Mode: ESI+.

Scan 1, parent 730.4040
213.1121 <100> [C11H17O4+] 313.2736 <96> [C19H37O3+] 231.1230 <85> [C11H19O5+] 469.3524 <69> 137.0460 <50> 175.0966 <39> [C8H15O4+] 111.0809 <17> [C7H11O+] 255.2323 <17> [C16H31O2+] 498.3103 <15> [C23H48NO8S+] 83.0862 <14> [C6H11+] 95.0862 <14> [C7H11+] 497.3095 <10> 138.0494 <9> 303.3460 <9>.
What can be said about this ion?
A weak lead: SQDG 24:1;O2, C33H60O14S, [M+NH4]+. Observed at 13.0 min.

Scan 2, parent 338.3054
338.3042 <100> [C21H40NO2+ precursor] 83.0862 <74> [C6H11+] 97.1017 <66> [C7H13+] 321.3155 <62> 69.0706 <53> [C5H9+] 278.2485 <52> [C18H32NO+ loss of C3H8O] 303.3053 <52> 95.0861 <51> [C7H11+] 81.0705 <48> [C6H9+] 57.0706 <37> [C4H9+] 71.0862 <37> [C5H11+] 135.1170 <36> [C10H15+] 296.3311 <34> 109.1015 <34> [C8H13+].
Identity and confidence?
Ion C21H40NO2+, likely [M+H]+ of C21H39NO2; structure open. Observed at 13.0 min.

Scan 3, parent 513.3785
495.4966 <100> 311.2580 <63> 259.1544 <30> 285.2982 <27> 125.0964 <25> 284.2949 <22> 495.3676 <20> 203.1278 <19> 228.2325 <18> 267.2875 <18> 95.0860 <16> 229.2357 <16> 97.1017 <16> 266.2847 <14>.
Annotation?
Fragments with one fitting formula: 125.0964 C8H13O+, 97.1017 C7H13+, 95.0860 C7H11+. No confident formula. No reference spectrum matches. Observed at 13.1 min.

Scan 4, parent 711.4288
711.4293 <100> [C36H64NaO12+ precursor] 497.3088 <28> [C25H46NaO8+] 455.1889 <13> [C20H32NaO10+] 535.4893 <8> 313.2726 <5> 237.1094 <4> 137.0460 <4> 79.0452 <3> 303.3298 <2> 534.4871 <2> 243.0843 <2> [C9H16NaO6+] 95.0862 <2> [C7H11+] 85.0290 <2> [C4H5O2+] 91.0396 <2> [C3H7O3+].
What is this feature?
Ion formula probably C36H64NaO12+. This ion alone may not settle the call. Observed at 13.1 min.

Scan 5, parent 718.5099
524.4677 <100> [C32H62NO4+ loss of C6H10O7] 542.4787 <22> [C32H64NO5+ loss of C6H8O6] 284.2949 <20> [C18H38NO+] 213.1846 <12> [C13H25O2+] 280.2638 <11> [C18H34NO+] 506.4555 <10> 266.2842 <9> [C18H36N+] 298.2742 <8> [C18H36NO2+] 95.0861 <7> [C7H11+] 81.0706 <7> [C6H9+] 244.2274 <6> [C14H30NO2+] 109.1017 <5> [C8H13+] 60.0452 <5> [C2H6NO+] 474.3417 <4>.
Which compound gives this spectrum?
Ion C38H72NO11+, likely [M+H]+ of C38H71NO11; structure open. Observed at 13.1 min.
Candidates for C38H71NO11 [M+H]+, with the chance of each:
  CCCCCCCCCC=CCCCC(O)C(O)C(COC1OC(C(=O)O)C(O)C(O)C1O)NC(=O)C(O)CCCCCCCCCCCC (in silico) 0.12
  something else 0.88

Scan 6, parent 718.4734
524.4677 <100> [C32H62NO4+ loss of C5H6O8] 313.2738 <49> [C19H37O3+] 284.2951 <31> [C18H38NO+] 521.3846 <31> [C31H53O6+ loss of C6H15NO6] 303.3275 <23> 227.1279 <22> [C12H19O4+] 283.1546 <20> [C15H23O5+] 303.3497 <18> 542.4784 <17> [C32H64NO5+ loss of C5H4O7] 280.2635 <16> [C18H34NO+] 213.1852 <14> [C13H25O2+] 474.3423 <13> 95.0862 <12> [C7H11+] 163.1121 <10> [C11H15O+].
Best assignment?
Ion formula probably C37H68NO12+. Observed at 13.2 min.

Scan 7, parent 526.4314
508.4727 <100> 133.0861 <69> 89.0603 <65> 327.2016 <58> [C14H31O8+ loss of C13H29N] 218.7909 <22> 303.3426 <22> 177.1124 <19> 81.0705 <17> [C6H9+] 282.2787 <16> 95.0861 <13> [C7H11+] 526.4287 <12> [C27H60NO8+ precursor] 57.0707 <12> [C4H9+] 284.2947 <10> [C18H38NO+] 266.2850 <10> [C18H36N+].
Identity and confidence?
Ion C27H60NO8+, likely [M+NH4]+ of C27H56O8; structure open. Class: Organooxygen compounds. This scan alone may not settle the call. Observed at 13.2 min.
Candidates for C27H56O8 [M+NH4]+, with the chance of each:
  CCCCCCCCCCCCCOCCOCCOCCOCCOCCOCCOCCO 0.17
  CCCCCCCCCCCC(C)OCCOCCOCCOCCOCCOCCOCCO (in silico) 0.09
  something else 0.74

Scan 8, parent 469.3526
469.3528 <100> [C27H49O6+ precursor] 143.0704 <69> [C7H11O3+] 111.0809 <45> [C7H11O+] 175.0966 <25> [C8H15O4+] 69.0706 <17> [C5H9+] 71.0863 <15> [C5H11+] 57.0707 <13> [C4H9+] 95.0861 <13> [C7H11+] 81.0706 <10> [C6H9+] 85.1019 <9> [C6H13+] 83.0861 <9> [C6H11+] 97.0654 <9> [C6H9O+] 239.2372 <8> [C16H31O+] 157.0860 <7> [C8H13O3+].
Identity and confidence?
Ion formula probably C27H49O6+. Observed at 13.2 min.

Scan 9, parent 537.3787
537.3791 <100> [C31H53O7+ precursor] 245.1386 <67> [C12H21O5+] 121.1016 <42> [C9H13+] 227.1279 <33> [C12H19O4+] 163.1118 <29> [C11H15O+] 135.1170 <25> [C10H15+] 139.1119 <22> [C9H15O+] 181.1224 <17> [C11H17O2+] 81.0706 <16> [C6H9+] 95.0861 <14> [C7H11+] 93.0705 <13> [C7H9+] 69.0707 <12> [C5H9+] 303.3337 <11> 83.0862 <10> [C6H11+].
Best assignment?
Ion formula probably C31H53O7+. Observed at 13.3 min.

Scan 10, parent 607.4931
607.4940 <100> [C37H67O6+ precursor] 277.2164 <86> [C18H29O2+] 313.2738 <65> [C19H37O3+] 95.0861 <63> [C7H11+] 71.0862 <54> [C5H11+] 81.0705 <54> [C6H9+] 109.1016 <45> [C8H13+] 69.0706 <42> [C5H9+] 57.0707 <40> [C4H9+] 83.0862 <38> [C6H11+] 351.2534 <35> [C21H35O4+] 67.0549 <34> [C5H7+] 85.1018 <30> [C6H13+] 121.1016 <28> [C9H13+].
What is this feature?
Ion formula probably C37H67O6+. Observed at 13.3 min.

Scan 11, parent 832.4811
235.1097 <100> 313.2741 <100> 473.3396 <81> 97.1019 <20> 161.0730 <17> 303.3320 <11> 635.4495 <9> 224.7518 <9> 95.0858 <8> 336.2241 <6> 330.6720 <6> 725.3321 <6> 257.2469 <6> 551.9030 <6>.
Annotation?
Fragments with one fitting formula: 97.1019 C7H13+, 95.0858 C7H11+. No confident formula. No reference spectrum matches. Observed at 13.3 min.

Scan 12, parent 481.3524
481.3524 <100> [C28H49O6+ precursor] 125.0964 <60> [C8H13O+] 189.1123 <58> [C9H17O4+] 97.1018 <50> [C7H13+] 227.1279 <24> [C12H19O4+] 83.0862 <24> [C6H11+] 81.0706 <20> [C6H9+] 95.0861 <18> [C7H11+] 69.0706 <16> [C5H9+] 55.0550 <15> [C4H7+] 107.0859 <15> [C8H11+] 67.0550 <12> [C5H7+] 121.1015 <12> [C9H13+] 135.1171 <11> [C10H15+].
Best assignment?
Ion formula probably C28H49O6+. Observed at 13.3 min.

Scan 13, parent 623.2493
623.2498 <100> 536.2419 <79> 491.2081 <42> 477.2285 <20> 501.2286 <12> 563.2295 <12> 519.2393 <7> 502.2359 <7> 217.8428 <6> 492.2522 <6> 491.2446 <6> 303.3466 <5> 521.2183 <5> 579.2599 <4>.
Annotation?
Mass differences fit C2H4O2 to 563.2295, C5H8O4 to 491.2081. Ranked ion formulas (unconfirmed): C34H39O11+, score 0.88. The first would be C34H38O11 as [M+H]+. Assuming C34H39O11+: peaks explained: 579.2599 C33H39O9+, 563.2295 C32H35O9+, 521.2183 C30H33O8+, 519.2393 C31H35O7+, 501.2286 C31H33O6+, 491.2446 C30H35O6+, 491.2081 C29H31O7+, 477.2285 C29H33O6+. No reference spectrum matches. Observed at 13.3 min.

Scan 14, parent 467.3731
467.3733 <100> [C28H51O5+ precursor] 109.1016 <70> [C8H13+] 67.0550 <32> [C5H7+] 173.1173 <31> [C9H17O3+] 95.0861 <18> [C7H11+] 71.0862 <15> [C5H11+] 57.0706 <15> [C4H9+] 85.1018 <13> [C6H13+] 81.0705 <12> [C6H9+] 83.0862 <11> [C6H11+] 239.2371 <9> [C16H31O+] 303.3368 <7> 69.0706 <5> [C5H9+] 123.1171 <5> [C9H15+].
Identity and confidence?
Ion formula probably C28H51O5+. Observed at 13.4 min.

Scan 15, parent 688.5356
494.4930 <100> [C32H64NO2+ loss of C6H10O7] 284.2948 <35> [C18H38NO+] 512.5037 <32> [C32H66NO3+ loss of C6H8O6] 266.2841 <25> [C18H36N+] 228.2322 <22> [C14H30NO+] 303.3466 <9> 60.0451 <8> [C2H6NO+] 302.3053 <7> [C18H40NO2+] 476.4823 <6> 670.5224 <6> 95.0859 <6> [C7H11+] 81.0706 <4> [C6H9+] 97.1018 <4> 54.9423 <4>.
Best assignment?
[M+H]+ of C38H73NO9; probably alpha-glucuronyl ceramide, CCCCCCCCCCCCCCCC(O)C(COC1OC(C(=O)O)C(O)C(O)C1O)NC(=O)CCCCCCCCCCCCC or a near isomer. Class: Sphingolipids. Observed at 13.6 min.
Candidates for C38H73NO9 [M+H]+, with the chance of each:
  alpha-glucuronyl ceramide, CCCCCCCCCCCCCCCC(O)C(COC1OC(C(=O)O)C(O)C(O)C1O)NC(=O)CCCCCCCCCCCCC 0.75
  something else 0.25

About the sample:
Listed for the study as a whole: Synechococcus, environmental samples
Instrument: Orbitrap QExactive HF
Preparation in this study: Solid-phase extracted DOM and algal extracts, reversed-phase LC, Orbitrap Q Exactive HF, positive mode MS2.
Material: algal extract
Data set: DOM Interlab-LCMS 2021 - lab15
MassIVE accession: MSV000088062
